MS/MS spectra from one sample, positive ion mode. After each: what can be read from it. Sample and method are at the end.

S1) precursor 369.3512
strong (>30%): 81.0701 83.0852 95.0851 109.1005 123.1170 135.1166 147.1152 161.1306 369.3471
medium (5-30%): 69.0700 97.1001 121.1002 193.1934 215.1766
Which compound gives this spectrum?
Low-mass fragments fit 135.1166 C10H15+, 123.1170 C9H15+, 121.1002 C9H13+, 109.1005 C8H13+, 95.0851 C7H11+, 83.0852 C6H11+, 81.0701 C6H9+, 69.0700 C5H9+.

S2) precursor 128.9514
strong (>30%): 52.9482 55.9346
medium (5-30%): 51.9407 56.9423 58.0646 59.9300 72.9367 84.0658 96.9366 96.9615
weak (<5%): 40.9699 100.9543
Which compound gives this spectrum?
Likely inorganic or metal-containing ion. Confidence 0.80.

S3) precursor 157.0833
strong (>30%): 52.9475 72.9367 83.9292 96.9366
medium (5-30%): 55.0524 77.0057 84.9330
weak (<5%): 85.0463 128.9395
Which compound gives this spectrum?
Likely inorganic or metal-containing ion. Confidence 0.80.

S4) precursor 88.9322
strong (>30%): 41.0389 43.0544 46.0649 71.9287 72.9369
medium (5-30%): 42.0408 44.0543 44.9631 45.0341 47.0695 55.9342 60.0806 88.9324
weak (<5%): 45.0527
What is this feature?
Likely iron adduct ion: FeHO2+. Confidence 0.97.

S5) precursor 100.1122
strong (>30%): 44.0499 [C2H6N+ (C4H8 lost)] 55.0544 [C4H7+ (C2H7N lost)] 58.0289 69.0342 71.9279
medium (5-30%): 41.0388 [C3H5+ (C3H9N lost)] 57.0343 71.9506 72.0426 72.0810 [C4H10N+ (C2H4 lost)] 72.9368 83.0861 [C6H11+ (NH3 lost)] 85.0894 100.1120 [C6H14N+ precursor]
Identity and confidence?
Ion formula probably C6H14N+. This spectrum alone may not be enough to confirm it. Confidence 0.84.
Candidates for C6H13N [M+H]+, with the chance of each: CC1CCCCN1: 0.09; Cyclohexylamine, NC1CCCCC1: 0.05; none of these: 0.86

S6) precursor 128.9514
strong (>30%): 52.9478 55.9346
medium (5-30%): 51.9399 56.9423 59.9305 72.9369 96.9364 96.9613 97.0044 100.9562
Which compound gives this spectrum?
Likely inorganic or metal-containing ion. Confidence 0.80.

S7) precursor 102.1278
strong (>30%): 46.0652 [C2H8N+ (C4H8 lost)] 58.0647 [C3H8N+ (C3H8 lost)] 74.0966 [C4H12N+ (C2H4 lost)] 102.1268 [C6H16N+ precursor]
medium (5-30%): 41.0386 [C3H5+ (C3H11N lost)] 44.0492 [C2H6N+ (C4H10 lost)] 57.0697 [C4H9+ (C2H7N lost)] 72.0809 [C4H10N+ (C2H6 lost)]
Identity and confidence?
Likely Triethylamine, CCN(CC)CC (C6H15N, [M+H]+). Likely class: Organonitrogen compounds. Confidence 0.80.
Candidates for C6H15N [M+H]+, with the chance of each: Triethylamine, CCN(CC)CC: 0.80; none of these: 0.20

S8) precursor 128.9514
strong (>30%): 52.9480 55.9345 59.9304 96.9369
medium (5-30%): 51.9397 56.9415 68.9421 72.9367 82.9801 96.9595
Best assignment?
Likely inorganic or metal-containing ion. Confidence 0.80.

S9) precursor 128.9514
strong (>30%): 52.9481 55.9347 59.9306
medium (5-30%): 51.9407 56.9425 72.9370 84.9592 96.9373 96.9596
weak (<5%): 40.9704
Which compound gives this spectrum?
Likely inorganic or metal-containing ion. Confidence 0.80.

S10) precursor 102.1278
strong (>30%): 58.0657 [C3H8N+ (C3H8 lost)] 74.0968 [C4H12N+ (C2H4 lost)] 102.1270 [C6H16N+ precursor]
medium (5-30%): 41.0384 [C3H5+ (C3H11N lost)] 44.0496 [C2H6N+ (C4H10 lost)] 46.0654 [C2H8N+ (C4H8 lost)] 57.0702 [C4H9+ (C2H7N lost)] 72.0807 [C4H10N+ (C2H6 lost)]
weak (<5%): 60.0325
Identity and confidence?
Likely Triethylamine, CCN(CC)CC (C6H15N, [M+H]+). Likely class: Organonitrogen compounds. Confidence 0.80.
Candidates for C6H15N [M+H]+, with the chance of each: Triethylamine, CCN(CC)CC: 0.80; none of these: 0.20

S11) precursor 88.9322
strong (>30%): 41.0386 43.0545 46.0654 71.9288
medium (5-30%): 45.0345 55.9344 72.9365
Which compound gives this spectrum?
Likely iron adduct ion: FeHO2+. Confidence 0.97.

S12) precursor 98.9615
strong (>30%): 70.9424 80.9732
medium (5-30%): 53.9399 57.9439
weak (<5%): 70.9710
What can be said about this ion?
Likely inorganic or metal-containing ion. Confidence 0.80.

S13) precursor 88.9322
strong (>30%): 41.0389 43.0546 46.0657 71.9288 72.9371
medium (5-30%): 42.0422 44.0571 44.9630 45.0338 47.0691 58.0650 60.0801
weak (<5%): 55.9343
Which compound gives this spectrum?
Likely iron adduct ion: FeHO2+. Confidence 0.97.

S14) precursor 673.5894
strong (>30%): 673.5884 [C45H78NaO2+ precursor]
medium (5-30%): 305.2440 [C18H34NaO2+]
weak (<5%): 113.1337 255.1913 306.2405 537.8056 583.6787 616.0220
Which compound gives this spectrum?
A weak lead: CE 18:1, C45H78O2, [M+Na]+. Confidence 0.55.

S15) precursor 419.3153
strong (>30%): 57.0703 [C4H9+] 71.0858 [C5H11+] 85.1013 [C6H13+] 149.0214
medium (5-30%): 43.0543 [C3H7+] 72.0878 215.8981 282.8101 282.9003 293.8175 314.9806
weak (<5%): 108.0414
Which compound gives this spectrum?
Ion formula probably C26H43O4+. This spectrum alone may not be enough to confirm it. Confidence 0.75.

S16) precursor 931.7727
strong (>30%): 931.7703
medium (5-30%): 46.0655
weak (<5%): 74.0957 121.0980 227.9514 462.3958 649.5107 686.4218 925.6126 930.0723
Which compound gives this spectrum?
Low-mass fragments fit 74.0957 C4H12N+, 46.0655 C2H8N+.

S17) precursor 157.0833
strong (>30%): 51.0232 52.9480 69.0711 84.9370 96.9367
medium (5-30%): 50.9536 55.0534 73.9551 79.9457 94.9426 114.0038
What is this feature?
Low-mass fragments fit 55.0534 C4H7+.

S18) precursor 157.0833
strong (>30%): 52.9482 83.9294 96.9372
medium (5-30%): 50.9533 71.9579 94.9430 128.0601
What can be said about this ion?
Likely inorganic or metal-containing ion. Confidence 0.80.

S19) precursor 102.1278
strong (>30%): 46.0651 [C2H8N+ (C4H8 lost)] 58.0653 [C3H8N+ (C3H8 lost)] 74.0966 [C4H12N+ (C2H4 lost)] 102.1270 [C6H16N+ precursor]
medium (5-30%): 41.0386 [C3H5+ (C3H11N lost)] 44.0497 [C2H6N+ (C4H10 lost)] 72.0812 [C4H10N+ (C2H6 lost)] 73.9315
Which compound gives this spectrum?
Likely Triethylamine, CCN(CC)CC (C6H15N, [M+H]+). Likely class: Organonitrogen compounds. Confidence 0.80.
Candidates for C6H15N [M+H]+, with the chance of each: Triethylamine, CCN(CC)CC: 0.80; none of these: 0.20

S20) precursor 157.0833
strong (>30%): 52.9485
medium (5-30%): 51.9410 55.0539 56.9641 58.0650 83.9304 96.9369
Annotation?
Likely inorganic or metal-containing ion. Confidence 0.80.

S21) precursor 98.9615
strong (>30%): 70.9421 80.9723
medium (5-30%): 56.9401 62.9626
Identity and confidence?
Likely inorganic or metal-containing ion. Confidence 0.80.

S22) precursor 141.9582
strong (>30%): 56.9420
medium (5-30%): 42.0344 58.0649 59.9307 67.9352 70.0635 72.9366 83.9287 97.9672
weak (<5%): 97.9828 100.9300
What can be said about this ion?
Likely inorganic or metal-containing ion. Confidence 0.80.

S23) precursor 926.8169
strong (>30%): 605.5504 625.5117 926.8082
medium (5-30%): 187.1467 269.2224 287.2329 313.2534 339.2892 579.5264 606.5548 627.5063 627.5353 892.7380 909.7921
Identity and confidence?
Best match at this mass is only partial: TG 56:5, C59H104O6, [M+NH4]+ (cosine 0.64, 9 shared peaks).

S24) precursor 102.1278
strong (>30%): 46.0653 [C2H8N+ (C4H8 lost)] 58.0648 [C3H8N+ (C3H8 lost)] 74.0961 [C4H12N+ (C2H4 lost)] 102.1273 [C6H16N+ precursor]
medium (5-30%): 41.0389 [C3H5+ (C3H11N lost)] 72.0806 [C4H10N+ (C2H6 lost)]
Annotation?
Likely Triethylamine, CCN(CC)CC (C6H15N, [M+H]+). Likely class: Organonitrogen compounds. Confidence 0.80.
Candidates for C6H15N [M+H]+, with the chance of each: Triethylamine, CCN(CC)CC: 0.80; none of these: 0.20

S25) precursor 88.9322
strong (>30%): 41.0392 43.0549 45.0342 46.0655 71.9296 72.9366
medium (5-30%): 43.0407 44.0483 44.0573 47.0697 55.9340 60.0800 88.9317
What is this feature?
Likely iron adduct ion: FeHO2+. Confidence 0.97.

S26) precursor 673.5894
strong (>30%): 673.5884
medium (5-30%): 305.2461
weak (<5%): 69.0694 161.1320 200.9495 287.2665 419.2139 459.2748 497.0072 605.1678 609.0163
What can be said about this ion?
Candidate ion formulas, none certain: C47H77O2+, score 0.20. Low-mass fragments fit 69.0694 C5H9+.

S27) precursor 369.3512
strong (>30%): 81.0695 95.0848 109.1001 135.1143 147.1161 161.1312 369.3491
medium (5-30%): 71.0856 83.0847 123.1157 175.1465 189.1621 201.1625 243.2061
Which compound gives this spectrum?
Low-mass fragments fit 147.1161 C11H15+, 95.0848 C7H11+, 83.0847 C6H11+, 81.0695 C6H9+, 71.0856 C5H11+.

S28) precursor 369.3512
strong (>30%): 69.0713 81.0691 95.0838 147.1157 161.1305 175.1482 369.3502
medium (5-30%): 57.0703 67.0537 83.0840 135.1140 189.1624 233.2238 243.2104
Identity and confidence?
Low-mass fragments fit 81.0691 C6H9+, 67.0537 C5H7+, 57.0703 C4H9+.

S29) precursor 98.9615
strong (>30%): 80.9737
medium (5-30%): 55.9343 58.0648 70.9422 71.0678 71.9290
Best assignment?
Likely inorganic or metal-containing ion. Confidence 0.80.

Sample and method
Sample origin: Homo sapiens
Mass spectrometer: 6545 Q-TOF LC/MS
Study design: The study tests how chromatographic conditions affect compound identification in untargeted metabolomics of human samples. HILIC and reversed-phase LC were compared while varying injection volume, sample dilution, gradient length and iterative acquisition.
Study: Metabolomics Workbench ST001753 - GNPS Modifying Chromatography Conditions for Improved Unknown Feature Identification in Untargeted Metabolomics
Tags: GNPS
Repository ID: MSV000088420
